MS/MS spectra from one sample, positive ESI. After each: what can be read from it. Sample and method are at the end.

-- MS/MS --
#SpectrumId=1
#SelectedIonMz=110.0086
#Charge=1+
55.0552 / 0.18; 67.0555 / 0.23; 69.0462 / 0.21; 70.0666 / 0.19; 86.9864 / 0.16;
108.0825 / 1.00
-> No formula scored well. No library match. Retention time: 5.5 min.

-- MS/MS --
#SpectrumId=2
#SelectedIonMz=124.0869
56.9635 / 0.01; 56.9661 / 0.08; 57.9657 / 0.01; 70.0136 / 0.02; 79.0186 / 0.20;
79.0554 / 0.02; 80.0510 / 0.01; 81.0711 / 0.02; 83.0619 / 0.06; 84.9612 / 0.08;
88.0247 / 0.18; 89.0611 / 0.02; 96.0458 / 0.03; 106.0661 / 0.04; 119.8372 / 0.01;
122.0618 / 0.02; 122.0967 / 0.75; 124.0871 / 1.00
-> Fragments with one fitting formula: 83.0619 C4H7N2+. No formula scored well. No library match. Retention time: 5.5 min.

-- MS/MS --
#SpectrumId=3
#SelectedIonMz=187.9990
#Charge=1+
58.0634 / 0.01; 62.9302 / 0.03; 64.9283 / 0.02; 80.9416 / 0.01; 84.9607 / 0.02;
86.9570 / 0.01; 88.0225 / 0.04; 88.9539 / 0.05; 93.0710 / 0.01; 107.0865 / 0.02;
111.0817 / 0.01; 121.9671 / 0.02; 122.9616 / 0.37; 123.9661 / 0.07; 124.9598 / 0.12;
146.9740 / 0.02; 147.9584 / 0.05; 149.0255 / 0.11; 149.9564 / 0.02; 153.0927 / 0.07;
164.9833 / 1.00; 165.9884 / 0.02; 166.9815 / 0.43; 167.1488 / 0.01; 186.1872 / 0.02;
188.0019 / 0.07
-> Likely inorganic or metal-containing ion. (p = 0.80). Retention time: 5.5 min.

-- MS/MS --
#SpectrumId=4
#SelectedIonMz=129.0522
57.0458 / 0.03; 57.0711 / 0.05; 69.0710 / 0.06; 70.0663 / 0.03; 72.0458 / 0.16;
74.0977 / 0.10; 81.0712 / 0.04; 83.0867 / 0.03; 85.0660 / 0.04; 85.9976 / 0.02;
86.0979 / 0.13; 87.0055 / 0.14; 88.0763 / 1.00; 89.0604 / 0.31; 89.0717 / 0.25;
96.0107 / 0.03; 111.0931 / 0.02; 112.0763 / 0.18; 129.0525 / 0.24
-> Precursor loses C3H6 to 87.0055. Fragments with one fitting formula: 89.0604 C4H9O2+, 57.0711 C4H9+. No formula scored well. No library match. Retention time: 5.5 min.

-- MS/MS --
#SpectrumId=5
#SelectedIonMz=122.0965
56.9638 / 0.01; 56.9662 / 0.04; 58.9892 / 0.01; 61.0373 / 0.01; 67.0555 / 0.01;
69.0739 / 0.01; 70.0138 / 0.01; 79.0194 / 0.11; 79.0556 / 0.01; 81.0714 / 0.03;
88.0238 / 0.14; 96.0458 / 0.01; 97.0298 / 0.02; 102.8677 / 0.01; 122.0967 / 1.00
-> Composition C8H12N+; not identified further. A better scan would help confirm this. Retention time: 5.5 min.

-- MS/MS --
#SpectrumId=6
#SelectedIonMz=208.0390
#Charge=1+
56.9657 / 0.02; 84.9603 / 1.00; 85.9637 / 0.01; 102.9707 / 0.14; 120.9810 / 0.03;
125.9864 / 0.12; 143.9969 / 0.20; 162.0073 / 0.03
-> Likely calcium adduct ion: CaC7H10N3O2+. (p = 0.80). Retention time: 5.5 min.

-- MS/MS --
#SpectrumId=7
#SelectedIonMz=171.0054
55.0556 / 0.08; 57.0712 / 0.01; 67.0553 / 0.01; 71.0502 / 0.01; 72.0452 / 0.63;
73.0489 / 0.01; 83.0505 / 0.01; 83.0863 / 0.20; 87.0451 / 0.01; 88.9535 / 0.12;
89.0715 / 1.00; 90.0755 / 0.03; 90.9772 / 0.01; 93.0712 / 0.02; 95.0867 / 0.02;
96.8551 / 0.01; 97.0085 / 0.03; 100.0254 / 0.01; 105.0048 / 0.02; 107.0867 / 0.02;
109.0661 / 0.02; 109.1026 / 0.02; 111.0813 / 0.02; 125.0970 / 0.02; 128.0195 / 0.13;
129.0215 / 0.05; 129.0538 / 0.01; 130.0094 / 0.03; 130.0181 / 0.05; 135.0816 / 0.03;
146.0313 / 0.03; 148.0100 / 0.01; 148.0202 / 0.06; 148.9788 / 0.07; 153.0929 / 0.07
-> No formula scored well. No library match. Retention time: 5.6 min.

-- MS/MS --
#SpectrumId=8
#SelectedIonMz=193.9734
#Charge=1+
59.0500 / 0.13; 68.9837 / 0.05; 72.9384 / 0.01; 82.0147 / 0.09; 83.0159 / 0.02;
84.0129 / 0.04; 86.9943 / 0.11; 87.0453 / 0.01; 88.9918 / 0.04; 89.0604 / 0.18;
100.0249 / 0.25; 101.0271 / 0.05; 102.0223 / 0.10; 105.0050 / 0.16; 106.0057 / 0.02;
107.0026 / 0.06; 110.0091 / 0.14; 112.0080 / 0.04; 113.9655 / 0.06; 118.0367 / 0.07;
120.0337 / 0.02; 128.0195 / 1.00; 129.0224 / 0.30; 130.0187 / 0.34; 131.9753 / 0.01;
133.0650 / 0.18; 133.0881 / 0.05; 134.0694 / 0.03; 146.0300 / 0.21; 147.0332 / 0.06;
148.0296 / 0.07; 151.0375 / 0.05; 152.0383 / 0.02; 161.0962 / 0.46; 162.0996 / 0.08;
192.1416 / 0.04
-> No formula scored well. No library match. Retention time: 5.6 min.

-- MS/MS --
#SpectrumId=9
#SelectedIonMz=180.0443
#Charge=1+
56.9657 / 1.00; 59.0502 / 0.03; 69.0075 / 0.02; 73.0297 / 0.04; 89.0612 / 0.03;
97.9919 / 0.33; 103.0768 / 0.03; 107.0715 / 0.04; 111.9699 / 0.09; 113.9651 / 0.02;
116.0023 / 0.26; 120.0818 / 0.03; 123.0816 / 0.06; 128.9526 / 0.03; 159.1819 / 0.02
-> Likely calcium adduct ion: CaC6H10N3O+. (p = 0.90). Retention time: 5.6 min.

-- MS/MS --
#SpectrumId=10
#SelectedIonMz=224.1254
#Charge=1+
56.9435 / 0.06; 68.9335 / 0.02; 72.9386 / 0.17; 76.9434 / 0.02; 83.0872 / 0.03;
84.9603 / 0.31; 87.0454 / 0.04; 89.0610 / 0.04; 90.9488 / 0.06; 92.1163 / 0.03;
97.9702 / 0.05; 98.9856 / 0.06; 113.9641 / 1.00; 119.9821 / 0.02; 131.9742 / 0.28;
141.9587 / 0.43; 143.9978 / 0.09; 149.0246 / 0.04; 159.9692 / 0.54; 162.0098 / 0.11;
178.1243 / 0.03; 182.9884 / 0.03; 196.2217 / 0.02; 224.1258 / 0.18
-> Likely inorganic or metal-containing ion. (p = 0.80). Retention time: 5.6 min.

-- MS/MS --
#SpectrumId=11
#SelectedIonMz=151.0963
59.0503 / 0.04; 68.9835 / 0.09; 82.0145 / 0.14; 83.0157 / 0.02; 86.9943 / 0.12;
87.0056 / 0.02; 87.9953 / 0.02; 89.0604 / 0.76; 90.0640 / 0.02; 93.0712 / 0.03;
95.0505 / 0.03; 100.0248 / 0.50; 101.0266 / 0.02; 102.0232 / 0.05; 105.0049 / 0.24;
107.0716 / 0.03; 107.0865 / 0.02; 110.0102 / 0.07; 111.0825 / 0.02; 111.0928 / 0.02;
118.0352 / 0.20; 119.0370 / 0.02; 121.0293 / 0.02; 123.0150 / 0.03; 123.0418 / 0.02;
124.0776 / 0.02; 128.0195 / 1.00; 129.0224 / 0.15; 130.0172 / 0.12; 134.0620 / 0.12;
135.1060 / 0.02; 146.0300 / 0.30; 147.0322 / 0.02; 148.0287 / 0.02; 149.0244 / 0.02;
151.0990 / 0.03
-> Composition C6H15O4+; not identified further. Much of the strong signal is not assigned to this ion. Retention time: 5.6 min.

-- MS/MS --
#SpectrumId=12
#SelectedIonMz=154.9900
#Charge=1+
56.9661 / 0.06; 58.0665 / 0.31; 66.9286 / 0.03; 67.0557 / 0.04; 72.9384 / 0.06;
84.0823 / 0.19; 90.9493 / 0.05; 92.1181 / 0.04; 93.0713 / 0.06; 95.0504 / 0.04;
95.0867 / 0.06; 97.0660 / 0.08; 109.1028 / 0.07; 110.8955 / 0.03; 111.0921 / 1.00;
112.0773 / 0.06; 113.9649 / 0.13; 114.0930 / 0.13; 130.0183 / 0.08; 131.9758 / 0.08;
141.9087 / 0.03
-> No formula scored well. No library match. Retention time: 5.6 min.

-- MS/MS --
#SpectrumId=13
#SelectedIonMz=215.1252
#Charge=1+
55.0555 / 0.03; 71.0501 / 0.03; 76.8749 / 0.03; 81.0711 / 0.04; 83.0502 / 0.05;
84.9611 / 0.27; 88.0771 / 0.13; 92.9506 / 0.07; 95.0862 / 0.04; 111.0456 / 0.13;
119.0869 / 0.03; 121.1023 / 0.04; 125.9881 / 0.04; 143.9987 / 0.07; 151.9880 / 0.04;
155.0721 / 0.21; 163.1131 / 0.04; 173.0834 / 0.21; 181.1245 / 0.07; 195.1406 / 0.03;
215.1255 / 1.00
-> No formula scored well. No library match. Retention time: 5.7 min.

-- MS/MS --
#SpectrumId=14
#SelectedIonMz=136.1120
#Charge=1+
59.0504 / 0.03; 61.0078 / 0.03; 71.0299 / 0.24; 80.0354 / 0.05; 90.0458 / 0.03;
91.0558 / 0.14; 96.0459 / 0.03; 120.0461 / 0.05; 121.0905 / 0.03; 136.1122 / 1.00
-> Composition C9H14N+; not identified further. Retention time: 5.7 min.

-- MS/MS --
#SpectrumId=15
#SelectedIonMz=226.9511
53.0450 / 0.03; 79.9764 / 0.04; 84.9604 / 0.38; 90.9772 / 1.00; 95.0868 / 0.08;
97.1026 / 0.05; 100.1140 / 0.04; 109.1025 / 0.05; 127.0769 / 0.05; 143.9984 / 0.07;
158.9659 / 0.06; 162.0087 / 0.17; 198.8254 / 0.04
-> Likely inorganic or metal-containing ion. (p = 0.80). Retention time: 5.7 min.

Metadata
Study organism: Law enforcement seizures, Powder
Study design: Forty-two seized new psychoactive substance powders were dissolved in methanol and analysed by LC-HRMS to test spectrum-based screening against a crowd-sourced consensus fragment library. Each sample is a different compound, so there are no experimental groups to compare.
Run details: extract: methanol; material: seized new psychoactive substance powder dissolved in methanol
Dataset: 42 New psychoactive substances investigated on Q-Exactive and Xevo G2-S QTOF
